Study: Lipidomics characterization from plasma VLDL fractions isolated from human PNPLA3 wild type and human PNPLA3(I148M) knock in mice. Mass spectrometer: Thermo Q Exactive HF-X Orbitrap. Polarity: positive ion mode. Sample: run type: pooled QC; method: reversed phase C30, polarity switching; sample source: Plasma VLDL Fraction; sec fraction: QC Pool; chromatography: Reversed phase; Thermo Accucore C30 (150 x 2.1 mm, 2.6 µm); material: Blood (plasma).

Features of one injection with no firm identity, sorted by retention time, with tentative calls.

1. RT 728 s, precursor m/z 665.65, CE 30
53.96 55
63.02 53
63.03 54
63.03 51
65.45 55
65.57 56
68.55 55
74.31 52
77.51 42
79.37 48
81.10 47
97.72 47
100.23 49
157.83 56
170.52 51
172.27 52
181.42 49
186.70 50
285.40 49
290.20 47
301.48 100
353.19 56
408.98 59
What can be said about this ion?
Ion formula probably C42H85N2O3+. This scan alone may not settle the call.

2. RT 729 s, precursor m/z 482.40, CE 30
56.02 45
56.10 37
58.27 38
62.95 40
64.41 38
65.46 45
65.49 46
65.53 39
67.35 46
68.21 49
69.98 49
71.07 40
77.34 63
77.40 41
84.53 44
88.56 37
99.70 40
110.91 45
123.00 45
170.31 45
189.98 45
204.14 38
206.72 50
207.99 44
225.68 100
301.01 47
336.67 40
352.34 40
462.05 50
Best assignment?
Composition C25H56NO7+; not identified further. This scan alone may not settle the call.

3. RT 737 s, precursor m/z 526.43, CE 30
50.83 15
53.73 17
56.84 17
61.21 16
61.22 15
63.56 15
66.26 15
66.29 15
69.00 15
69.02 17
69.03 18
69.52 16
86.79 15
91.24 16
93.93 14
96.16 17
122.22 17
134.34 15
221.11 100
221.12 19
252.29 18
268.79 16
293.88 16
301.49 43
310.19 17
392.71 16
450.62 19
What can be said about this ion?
Composition C27H60NO8+; not identified further. This scan alone may not settle the call.

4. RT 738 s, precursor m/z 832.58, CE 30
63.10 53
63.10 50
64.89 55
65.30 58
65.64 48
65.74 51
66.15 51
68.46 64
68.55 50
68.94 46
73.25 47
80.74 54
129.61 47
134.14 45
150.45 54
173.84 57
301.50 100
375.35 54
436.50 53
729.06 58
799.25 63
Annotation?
Composition C46H84NNaO8P+; not identified further. This ion alone may not settle the call.

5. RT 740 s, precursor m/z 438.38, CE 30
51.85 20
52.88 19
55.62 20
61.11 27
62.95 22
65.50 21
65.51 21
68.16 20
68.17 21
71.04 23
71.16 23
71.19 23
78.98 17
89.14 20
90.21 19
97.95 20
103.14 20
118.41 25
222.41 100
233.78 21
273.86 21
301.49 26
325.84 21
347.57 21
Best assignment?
Composition C23H52NO6+; not identified further. This scan alone may not settle the call.

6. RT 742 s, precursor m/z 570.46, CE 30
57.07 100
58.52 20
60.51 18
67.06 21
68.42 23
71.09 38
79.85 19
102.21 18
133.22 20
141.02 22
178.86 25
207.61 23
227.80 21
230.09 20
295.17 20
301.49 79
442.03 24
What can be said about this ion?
Composition C29H64NO9+; not identified further. This scan alone may not settle the call. The spectrum may be mixed.

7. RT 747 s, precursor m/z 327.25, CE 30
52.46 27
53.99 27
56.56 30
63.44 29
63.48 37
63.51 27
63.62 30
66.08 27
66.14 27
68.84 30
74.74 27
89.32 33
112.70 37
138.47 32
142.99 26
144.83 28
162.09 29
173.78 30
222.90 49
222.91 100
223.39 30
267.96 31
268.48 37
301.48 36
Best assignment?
Ion formula probably C17H36NaO4+. This ion alone may not settle the call.

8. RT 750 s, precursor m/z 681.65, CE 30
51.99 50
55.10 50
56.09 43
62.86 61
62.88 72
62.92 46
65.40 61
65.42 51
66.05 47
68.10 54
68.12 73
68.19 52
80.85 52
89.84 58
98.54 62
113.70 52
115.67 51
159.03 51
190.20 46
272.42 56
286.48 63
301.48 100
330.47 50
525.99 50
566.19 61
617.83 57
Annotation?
Composition C42H85N2O4+; not identified further. This scan alone may not settle the call.

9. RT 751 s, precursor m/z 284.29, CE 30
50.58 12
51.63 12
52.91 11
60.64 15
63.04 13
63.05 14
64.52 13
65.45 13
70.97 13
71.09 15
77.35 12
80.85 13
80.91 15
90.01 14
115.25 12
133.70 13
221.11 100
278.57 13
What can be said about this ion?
Ion formula probably C18H38NO+. This ion alone may not settle the call.

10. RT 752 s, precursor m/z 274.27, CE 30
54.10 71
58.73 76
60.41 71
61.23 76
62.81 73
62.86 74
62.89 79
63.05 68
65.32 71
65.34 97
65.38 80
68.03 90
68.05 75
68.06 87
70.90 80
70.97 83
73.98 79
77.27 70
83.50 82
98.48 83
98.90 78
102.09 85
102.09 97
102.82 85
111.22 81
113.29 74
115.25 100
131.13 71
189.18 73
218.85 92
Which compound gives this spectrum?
Composition C16H36NO2+; not identified further. This scan alone may not settle the call.

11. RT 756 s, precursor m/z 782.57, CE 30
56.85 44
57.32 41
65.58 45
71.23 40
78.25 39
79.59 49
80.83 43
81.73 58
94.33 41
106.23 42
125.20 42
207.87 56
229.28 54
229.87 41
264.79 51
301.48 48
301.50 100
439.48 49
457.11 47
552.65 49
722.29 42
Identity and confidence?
Ion formula probably C42H82NNaO8P+. This scan alone may not settle the call.

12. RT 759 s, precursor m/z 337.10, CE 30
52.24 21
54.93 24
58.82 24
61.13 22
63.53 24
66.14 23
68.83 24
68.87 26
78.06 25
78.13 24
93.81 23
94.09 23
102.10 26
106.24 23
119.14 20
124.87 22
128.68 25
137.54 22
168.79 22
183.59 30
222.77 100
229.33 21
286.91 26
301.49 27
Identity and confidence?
Ion formula probably C18H18NaO5+. This ion alone may not settle the call.

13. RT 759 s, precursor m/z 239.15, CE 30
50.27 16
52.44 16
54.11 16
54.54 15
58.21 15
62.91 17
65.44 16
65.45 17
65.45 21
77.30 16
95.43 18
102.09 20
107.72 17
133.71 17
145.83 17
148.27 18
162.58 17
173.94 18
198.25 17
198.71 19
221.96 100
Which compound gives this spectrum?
Composition C10H23O6+; not identified further. This scan alone may not settle the call. The spectrum may be mixed.

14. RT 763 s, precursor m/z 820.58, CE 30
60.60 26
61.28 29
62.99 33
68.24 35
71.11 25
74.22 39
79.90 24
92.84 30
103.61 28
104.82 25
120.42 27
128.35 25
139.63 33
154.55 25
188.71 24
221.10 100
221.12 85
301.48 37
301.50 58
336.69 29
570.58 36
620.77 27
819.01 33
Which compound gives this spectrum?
Composition C45H84NNaO8P+; not identified further. This ion alone may not settle the call.

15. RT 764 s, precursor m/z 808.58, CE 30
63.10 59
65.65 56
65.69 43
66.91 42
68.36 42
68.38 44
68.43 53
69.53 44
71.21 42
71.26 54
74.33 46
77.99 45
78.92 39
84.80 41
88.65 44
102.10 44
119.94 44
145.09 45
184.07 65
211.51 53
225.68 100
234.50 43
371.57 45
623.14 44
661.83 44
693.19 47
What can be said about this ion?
Ion formula probably C44H84NNaO8P+. This ion alone may not settle the call.

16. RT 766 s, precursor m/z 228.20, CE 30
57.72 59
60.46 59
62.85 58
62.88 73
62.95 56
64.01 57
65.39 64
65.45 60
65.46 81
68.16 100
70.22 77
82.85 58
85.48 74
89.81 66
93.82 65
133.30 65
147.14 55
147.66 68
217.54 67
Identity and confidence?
Composition C13H26NO2+; not identified further. This scan alone may not settle the call.
